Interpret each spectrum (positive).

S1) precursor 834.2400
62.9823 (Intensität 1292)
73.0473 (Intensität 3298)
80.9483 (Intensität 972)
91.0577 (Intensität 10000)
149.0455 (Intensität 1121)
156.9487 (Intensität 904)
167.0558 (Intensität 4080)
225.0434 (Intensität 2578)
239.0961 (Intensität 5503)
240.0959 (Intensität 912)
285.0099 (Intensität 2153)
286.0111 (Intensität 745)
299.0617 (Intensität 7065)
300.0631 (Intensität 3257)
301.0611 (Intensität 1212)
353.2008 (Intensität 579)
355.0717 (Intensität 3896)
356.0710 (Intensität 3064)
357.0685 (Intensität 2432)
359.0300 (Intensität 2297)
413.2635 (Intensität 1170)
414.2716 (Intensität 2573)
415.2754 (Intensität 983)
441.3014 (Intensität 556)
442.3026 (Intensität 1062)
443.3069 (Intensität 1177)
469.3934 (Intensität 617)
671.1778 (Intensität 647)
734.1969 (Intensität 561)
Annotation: Likely siloxane background ion. Estimated probability 0.95. Elutes at 12.8 min.

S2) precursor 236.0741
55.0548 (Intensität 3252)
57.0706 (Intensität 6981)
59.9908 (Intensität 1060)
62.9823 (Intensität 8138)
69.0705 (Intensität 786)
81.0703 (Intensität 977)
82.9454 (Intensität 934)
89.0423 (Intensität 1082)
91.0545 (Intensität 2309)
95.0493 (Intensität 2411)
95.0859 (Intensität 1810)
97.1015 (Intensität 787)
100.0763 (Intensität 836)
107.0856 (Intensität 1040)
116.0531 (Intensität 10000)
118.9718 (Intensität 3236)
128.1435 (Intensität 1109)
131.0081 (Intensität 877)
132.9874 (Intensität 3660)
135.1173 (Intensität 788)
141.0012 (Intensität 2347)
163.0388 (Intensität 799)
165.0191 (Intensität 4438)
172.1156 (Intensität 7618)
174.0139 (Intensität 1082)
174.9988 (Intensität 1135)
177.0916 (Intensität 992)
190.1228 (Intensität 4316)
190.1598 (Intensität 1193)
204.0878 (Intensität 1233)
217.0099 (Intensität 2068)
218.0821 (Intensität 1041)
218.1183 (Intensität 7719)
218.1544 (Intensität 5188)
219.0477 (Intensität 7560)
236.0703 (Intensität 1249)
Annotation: Ion formula probably C12H14NO2S+. Elutes at 12.9 min.

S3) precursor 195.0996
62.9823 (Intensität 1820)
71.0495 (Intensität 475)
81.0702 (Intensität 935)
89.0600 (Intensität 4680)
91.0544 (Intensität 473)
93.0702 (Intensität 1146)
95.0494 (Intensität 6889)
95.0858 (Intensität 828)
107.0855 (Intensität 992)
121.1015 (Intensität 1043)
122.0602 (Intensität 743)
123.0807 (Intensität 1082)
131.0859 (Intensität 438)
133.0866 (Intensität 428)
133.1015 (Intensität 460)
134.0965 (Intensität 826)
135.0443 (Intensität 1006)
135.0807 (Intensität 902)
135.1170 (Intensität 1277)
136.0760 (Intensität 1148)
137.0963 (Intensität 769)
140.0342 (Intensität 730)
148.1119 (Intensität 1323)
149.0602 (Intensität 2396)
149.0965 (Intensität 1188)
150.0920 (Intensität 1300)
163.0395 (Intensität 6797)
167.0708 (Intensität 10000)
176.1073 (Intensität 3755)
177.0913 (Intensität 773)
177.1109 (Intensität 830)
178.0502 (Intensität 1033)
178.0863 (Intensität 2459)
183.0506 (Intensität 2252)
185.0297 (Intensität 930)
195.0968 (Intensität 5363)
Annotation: Ion formula probably C9H16NaO3+. This spectrum alone may not be enough to confirm it. Elutes at 12.9 min.

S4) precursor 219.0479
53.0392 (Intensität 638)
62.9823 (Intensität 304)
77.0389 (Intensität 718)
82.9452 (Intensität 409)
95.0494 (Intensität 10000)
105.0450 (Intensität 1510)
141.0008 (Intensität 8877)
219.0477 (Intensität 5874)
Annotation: [M+H]+ of C12H10O2S, probably Diphenylsulfone, O=S(=O)(c1ccccc1)c1ccccc1. Estimated probability 0.90. Elutes at 12.9 min.
Peak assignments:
m/z 53.0392 C4H5+
m/z 77.0389 C6H5+ phenyl
m/z 95.0494 C6H7O+
m/z 141.0008 C6H5O2S+ from *S(=O)(=O)c1ccccc1
m/z 219.0477 C12H11O2S+ (precursor)
Possible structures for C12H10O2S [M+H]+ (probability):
Diphenylsulfone, O=S(=O)(c1ccccc1)c1ccccc1 (0.90)
other (0.10)

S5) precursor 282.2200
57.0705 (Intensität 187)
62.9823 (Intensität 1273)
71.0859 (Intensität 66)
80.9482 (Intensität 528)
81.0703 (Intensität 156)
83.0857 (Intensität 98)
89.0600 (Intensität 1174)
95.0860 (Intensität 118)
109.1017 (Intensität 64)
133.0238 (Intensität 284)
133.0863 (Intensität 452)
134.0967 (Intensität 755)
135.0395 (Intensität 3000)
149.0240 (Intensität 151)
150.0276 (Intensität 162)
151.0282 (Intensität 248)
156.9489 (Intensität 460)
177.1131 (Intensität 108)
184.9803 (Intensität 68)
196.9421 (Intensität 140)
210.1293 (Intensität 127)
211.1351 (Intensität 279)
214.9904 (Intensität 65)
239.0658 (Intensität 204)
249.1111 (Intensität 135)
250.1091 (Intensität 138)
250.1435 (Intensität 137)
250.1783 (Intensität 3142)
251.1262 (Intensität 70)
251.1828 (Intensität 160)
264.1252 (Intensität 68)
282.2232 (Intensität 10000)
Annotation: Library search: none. No formula scored well. Low-mass fragments fit 134.0967 C9H12N+, 57.0705 C4H9+. Elutes at 12.9 min.

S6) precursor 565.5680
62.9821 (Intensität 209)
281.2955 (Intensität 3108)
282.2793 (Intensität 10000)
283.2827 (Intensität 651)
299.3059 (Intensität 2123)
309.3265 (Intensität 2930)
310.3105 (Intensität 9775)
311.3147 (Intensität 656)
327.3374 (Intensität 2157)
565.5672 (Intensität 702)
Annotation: Tentatively N-[2-(hexadecanoylamino)ethyl]octadecanamide, CCCCCCCCCCCCCCCCCC(=O)NCCNC(=O)CCCCCCCCCCCCCCC or a related isomer (C36H72N2O2, [M+H]+). Estimated probability 0.52. Elutes at 12.9 min.
Peak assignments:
m/z 281.2955 C18H37N2+
m/z 282.2793 C18H36NO+
m/z 299.3059 C18H39N2O+
m/z 309.3265 C20H41N2+
m/z 310.3105 C20H40NO+
m/z 327.3374 C20H43N2O+
m/z 565.5672 C36H73N2O2+ (precursor)
Possible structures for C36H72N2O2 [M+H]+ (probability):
N-[2-(hexadecanoylamino)ethyl]octadecanamide, CCCCCCCCCCCCCCCCCC(=O)NCCNC(=O)CCCCCCCCCCCCCCC (0.43)
other (0.57)

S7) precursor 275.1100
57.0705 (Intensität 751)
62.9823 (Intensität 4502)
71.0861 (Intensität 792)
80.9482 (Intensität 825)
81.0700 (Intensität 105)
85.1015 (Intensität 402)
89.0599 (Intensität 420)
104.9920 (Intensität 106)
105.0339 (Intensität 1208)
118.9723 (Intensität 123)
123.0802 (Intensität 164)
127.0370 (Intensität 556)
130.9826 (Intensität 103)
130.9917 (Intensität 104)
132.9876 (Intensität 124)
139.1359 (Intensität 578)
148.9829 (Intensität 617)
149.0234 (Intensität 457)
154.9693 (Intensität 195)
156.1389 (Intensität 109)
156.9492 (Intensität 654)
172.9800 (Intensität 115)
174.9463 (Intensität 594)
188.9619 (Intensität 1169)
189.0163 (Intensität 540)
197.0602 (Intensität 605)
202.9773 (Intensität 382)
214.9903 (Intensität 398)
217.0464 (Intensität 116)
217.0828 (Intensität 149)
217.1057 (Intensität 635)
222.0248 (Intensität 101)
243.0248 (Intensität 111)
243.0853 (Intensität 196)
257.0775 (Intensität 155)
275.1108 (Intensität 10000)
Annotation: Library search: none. No formula scored well. Low-mass fragments fit 89.0599 C4H9O2+, 85.1015 C6H13+, 71.0861 C5H11+, 57.0705 C4H9+. Elutes at 12.9 min.

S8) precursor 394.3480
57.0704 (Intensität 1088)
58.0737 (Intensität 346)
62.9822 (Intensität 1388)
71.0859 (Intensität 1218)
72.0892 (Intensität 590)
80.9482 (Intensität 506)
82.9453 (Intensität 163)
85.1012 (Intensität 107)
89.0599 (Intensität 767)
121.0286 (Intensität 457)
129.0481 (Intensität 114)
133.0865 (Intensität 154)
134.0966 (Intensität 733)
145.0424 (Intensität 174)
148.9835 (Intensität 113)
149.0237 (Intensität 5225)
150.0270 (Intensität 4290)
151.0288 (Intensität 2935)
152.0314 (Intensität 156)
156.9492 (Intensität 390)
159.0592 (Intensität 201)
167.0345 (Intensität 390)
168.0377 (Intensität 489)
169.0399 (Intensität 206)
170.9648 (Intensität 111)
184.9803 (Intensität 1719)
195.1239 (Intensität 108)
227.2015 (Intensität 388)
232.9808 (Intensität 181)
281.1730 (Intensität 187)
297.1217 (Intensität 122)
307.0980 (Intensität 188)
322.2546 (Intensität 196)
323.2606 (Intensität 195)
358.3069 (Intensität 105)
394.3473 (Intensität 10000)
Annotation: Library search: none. No formula scored well. Low-mass fragments fit 134.0966 C9H12N+, 89.0599 C4H9O2+, 71.0859 C5H11+, 57.0704 C4H9+. Elutes at 12.9 min.

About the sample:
Mass spectrometer: Q Exactive
Method: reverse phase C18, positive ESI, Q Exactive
Run type: blank
Data set: ABX 3D Mouse Plates 1-16
Accession: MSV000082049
